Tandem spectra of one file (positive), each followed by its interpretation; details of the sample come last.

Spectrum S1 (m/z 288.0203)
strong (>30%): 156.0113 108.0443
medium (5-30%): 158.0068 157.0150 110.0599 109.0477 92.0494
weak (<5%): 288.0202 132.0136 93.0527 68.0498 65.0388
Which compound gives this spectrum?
Tentatively Cc1onc(NS(=O)(=O)c2ccc(N)cc2)c1Cl (C10H10ClN3O3S, [M+H]+). Retention 165 s.
Ranked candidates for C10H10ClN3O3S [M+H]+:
  0.67 Cc1onc(NS(=O)(=O)c2ccc(N)cc2)c1Cl
  0.33 something else
Peaks:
  288.0202 precursor
  156.0113 C6H6NO2S+
  110.0599 C6H8NO+
  108.0443 C6H6NO+
  92.0494 C6H6N+
  68.0498 C4H6N+

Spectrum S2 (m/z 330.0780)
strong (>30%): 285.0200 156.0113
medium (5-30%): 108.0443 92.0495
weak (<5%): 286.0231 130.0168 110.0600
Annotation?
Precursor loses C2H7N to 285.0200. Ranked ion formulas (unconfirmed): C9H20N3O6S2+ (score 0.27, explains 94%). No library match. Retention 166 s.

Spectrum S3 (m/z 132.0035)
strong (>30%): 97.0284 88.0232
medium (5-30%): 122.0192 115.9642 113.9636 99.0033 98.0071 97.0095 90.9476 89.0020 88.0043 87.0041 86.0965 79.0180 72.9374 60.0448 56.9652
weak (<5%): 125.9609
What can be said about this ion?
Formula: undetermined. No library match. Retention 171 s.

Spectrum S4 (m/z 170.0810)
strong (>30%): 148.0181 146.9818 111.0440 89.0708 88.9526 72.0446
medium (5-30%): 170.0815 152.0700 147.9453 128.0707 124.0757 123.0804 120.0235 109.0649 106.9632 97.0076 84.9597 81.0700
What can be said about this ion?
The ion is C8H12NO3+. This ion alone may not settle the call. Some main peaks are unassigned, so the spectrum may be mixed. Retention 174 s.

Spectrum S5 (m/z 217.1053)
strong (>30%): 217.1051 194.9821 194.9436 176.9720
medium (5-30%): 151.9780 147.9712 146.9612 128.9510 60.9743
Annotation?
Reads as inorganic or metal-containing ion. Retention 177 s.

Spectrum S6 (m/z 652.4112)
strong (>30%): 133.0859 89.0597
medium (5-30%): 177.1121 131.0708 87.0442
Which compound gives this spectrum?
[M+NH4]+ of C28H58O15, probably HO-PEG14-OH, OCCOCCOCCOCCOCCOCCOCCOCCOCCOCCOCCOCCOCCOCCO. Likely class: Organooxygen compounds. Retention 189 s.
Ranked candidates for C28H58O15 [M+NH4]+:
  0.86 HO-PEG14-OH, OCCOCCOCCOCCOCCOCCOCCOCCOCCOCCOCCOCCOCCOCCO
  0.14 something else
Peaks:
  177.1121 C8H17O4+ (*CCOCCOCCOCCO)
  133.0859 C6H13O3+ (*CCOCCOCCO)
  131.0708 C6H11O3+
  89.0597 C4H9O2+ (*CCOCCO)
  87.0442 C4H7O2+

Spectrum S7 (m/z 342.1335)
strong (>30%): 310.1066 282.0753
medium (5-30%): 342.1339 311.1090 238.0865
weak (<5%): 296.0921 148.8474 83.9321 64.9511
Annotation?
Tentative composition C19H20NO5+. Retention 193 s.
Peaks:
  342.1339 precursor
  310.1066 C18H16NO4+ loss of CH4O
  296.0921 C17H14NO4+ loss of C2H6O
  282.0753 C16H12NO4+ loss of C3H8O
  238.0865 C15H12NO2+

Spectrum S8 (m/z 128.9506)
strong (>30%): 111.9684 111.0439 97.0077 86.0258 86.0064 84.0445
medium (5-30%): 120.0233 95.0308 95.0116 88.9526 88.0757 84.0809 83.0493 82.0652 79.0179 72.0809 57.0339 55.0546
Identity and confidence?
Formula: undetermined. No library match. Retention 194 s.

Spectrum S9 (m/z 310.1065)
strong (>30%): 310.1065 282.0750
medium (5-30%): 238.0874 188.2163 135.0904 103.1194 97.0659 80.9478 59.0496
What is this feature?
Precursor loses C2H4 to 282.0750. Formula: undetermined. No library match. Retention 209 s.

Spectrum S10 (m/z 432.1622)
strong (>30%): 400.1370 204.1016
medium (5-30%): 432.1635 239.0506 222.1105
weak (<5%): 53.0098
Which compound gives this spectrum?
Ion C20H27NNaO8+, likely [M+Na]+ of C20H27NO8; structure open. This ion alone may not settle the call. Retention 224 s.
Peaks:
  432.1635 precursor
  400.1370 C19H23NNaO7+ loss of CH4O
  222.1105 C10H17NNaO3+
  204.1016 C12H14NO2+

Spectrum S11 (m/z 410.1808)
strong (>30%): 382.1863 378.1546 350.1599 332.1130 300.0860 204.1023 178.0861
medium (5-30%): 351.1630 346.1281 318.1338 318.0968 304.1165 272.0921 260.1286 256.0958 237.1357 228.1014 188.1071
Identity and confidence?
Ion C20H28NO8+, likely [M+H]+ of C20H27NO8; structure open. Retention 225 s.
Peaks:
  382.1863 C19H28NO7+ loss of CO
  378.1546 C19H24NO7+ loss of CH4O
  350.1599 C18H24NO6+ loss of C2H4O2
  346.1281 C18H20NO6+ loss of C2H8O2
  332.1130 C17H18NO6+ loss of C3H10O2
  318.1338 C17H20NO5+ loss of C3H8O3
  304.1165 C16H18NO5+
  260.1286 C15H18NO3+
  237.1357 C13H19NO3+•
  228.1014 C14H14NO2+
  204.1023 C12H14NO2+
  188.1071 C12H14NO+
  178.0861 C10H12NO2+

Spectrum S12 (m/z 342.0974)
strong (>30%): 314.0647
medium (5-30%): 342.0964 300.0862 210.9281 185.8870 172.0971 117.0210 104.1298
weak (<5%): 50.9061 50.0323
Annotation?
Precursor loses C2H2O to 300.0862. Ranked ion formulas (unconfirmed): C18H16NO6+ (score 0.77, explains 62%). Top candidate: [M+H]+ of C18H15NO6. Under C18H16NO6+: assigned ions: 314.0647 C16H12NO6+, 300.0862 C16H14NO5+. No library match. Retention 226 s.

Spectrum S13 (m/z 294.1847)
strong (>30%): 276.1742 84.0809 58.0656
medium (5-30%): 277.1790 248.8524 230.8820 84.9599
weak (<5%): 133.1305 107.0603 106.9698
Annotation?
Tentatively E-10-Hydroxyamitriptyline, CN(C)CCC=C1c2ccccc2CC(O)c2ccccc21 (C20H23NO, [M+H]+). Retention 240 s.
Ranked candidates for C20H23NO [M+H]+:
  0.69 E-10-Hydroxyamitriptyline, CN(C)CCC=C1c2ccccc2CC(O)c2ccccc21
  0.07 CN(C)CCCC1(O)c2ccccc2C=Cc2ccccc21
  0.24 something else
Peaks:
  276.1742 C20H22N+ loss of H2O
  84.0809 C5H10N+
  58.0656 C3H8N+

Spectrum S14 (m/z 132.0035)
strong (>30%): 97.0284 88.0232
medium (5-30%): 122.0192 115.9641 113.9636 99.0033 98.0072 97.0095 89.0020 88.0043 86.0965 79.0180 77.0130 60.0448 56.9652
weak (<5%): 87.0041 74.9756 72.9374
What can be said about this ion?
Formula: undetermined. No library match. Retention 241 s.

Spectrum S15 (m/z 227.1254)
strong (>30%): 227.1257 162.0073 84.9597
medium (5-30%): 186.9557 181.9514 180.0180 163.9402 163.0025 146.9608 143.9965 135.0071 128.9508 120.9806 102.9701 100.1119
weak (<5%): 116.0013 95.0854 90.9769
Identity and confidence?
Tentative composition C10H20NaO4+. This spectrum alone may not be enough to confirm it. Some main peaks are unassigned, so the spectrum may be mixed. Retention 245 s.

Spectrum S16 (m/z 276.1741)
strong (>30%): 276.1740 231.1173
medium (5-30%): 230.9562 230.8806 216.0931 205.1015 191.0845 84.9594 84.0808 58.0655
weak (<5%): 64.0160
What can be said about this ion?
[M+H]+ of C20H21N, probably cyclobenzaprine, CN(C)CCC=C1c2ccccc2C=Cc2ccccc21. Likely class: Dibenzocycloheptenes. Retention 255 s.
Ranked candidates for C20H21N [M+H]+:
  0.70 cyclobenzaprine, CN(C)CCC=C1c2ccccc2C=Cc2ccccc21
  0.30 something else
Peaks:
  276.1740 precursor
  231.1173 C18H15+ loss of C2H7N
  216.0931 C17H12+•
  205.1015 C16H13+ (*C=C1c2ccccc2C=Cc2ccccc21)
  191.0845 C15H11+ loss of C5H11N
  84.0808 C5H10N+
  58.0655 C3H8N+ dimethyliminium

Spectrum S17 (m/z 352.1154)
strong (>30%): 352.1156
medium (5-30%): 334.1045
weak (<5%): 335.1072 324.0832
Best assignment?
Ion C18H19NNaO5+, likely [M+Na]+ of C18H19NO5; structure open. Retention 257 s.
Peaks:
  352.1156 precursor
  334.1045 C18H17NNaO4+ loss of H2O
  324.0832 C16H15NNaO5+ loss of C2H4

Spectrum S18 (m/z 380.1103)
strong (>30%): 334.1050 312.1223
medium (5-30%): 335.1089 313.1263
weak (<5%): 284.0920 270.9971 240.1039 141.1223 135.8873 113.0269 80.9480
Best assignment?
Tentative composition C19H19NNaO6+. This ion alone may not settle the call. Retention 257 s.
Peaks:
  334.1050 C18H17NNaO4+ loss of CH2O2
  312.1223 C18H18NO4+ loss of CHNaO2

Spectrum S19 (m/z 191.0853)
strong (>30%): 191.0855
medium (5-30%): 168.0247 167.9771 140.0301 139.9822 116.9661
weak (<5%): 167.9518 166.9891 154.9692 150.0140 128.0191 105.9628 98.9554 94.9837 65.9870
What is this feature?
Tentative composition C15H11+. May be an in-source fragment. Retention 260 s.

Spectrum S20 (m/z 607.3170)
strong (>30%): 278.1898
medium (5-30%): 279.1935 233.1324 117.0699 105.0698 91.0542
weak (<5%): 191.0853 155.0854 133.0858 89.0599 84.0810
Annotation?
Formula: undetermined. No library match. Retention 261 s.

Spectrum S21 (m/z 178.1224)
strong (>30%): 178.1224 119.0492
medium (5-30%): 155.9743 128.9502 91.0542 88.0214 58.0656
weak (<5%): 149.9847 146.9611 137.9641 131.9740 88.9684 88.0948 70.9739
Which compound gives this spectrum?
The ion is C11H16NO+. This scan alone may not settle the call. Retention 270 s.
Ranked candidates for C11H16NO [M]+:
  0.25 (2-formylphenyl)methyl-trimethylazanium, C[N+](C)(C)Cc1ccccc1C=O
  0.15 trimethyl(phenacyl)azanium, C[N+](C)(C)CC(=O)c1ccccc1
  0.09 (3-formylphenyl)methyl-trimethylazanium, C[N+](C)(C)Cc1cccc(C=O)c1
  0.06 (4-formylphenyl)methyl-trimethylazanium, C[N+](C)(C)Cc1ccc(C=O)cc1
  0.45 something else
Peaks:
  178.1224 precursor
  119.0492 C8H7O+ loss of C3H9N
  91.0542 C7H7+ loss of C4H9NO
  58.0656 C3H8N+

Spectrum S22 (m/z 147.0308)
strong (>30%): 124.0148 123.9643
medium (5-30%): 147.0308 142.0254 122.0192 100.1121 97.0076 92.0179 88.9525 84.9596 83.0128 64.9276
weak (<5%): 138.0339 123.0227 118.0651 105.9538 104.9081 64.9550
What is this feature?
Formula: undetermined. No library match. Retention 271 s.

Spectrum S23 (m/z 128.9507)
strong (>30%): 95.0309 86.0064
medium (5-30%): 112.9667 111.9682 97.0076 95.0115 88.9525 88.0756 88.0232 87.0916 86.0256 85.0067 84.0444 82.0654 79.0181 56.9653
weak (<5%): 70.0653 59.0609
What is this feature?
Formula: undetermined. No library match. Retention 285 s.

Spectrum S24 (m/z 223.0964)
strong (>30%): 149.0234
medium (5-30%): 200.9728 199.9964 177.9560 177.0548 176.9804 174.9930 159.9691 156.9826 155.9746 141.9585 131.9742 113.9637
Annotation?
[M+H]+ of C12H14O4: Diethyl phthalate, CCOC(=O)c1ccccc1C(=O)OCC. Some main peaks are unassigned, so the spectrum may be mixed. Retention 294 s.

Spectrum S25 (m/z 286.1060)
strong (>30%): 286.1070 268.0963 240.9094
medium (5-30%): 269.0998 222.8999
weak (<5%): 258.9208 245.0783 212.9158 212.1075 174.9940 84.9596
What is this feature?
Tentative composition C16H16NO4+. This ion alone may not settle the call. Retention 294 s.
Peaks:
  286.1070 precursor
  268.0963 C16H14NO3+ loss of H2O

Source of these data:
Mass spectrometer: Q Exactive
Study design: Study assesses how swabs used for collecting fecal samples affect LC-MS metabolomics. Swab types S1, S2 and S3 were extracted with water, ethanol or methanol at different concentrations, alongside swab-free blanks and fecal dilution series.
Sample: method: C18 RP-UHPLC Q Exactive positive; material: standard mix; run type: standard
Dataset: Mass Spectrometric Assessment of Swabs Used for Sample Collection
Repository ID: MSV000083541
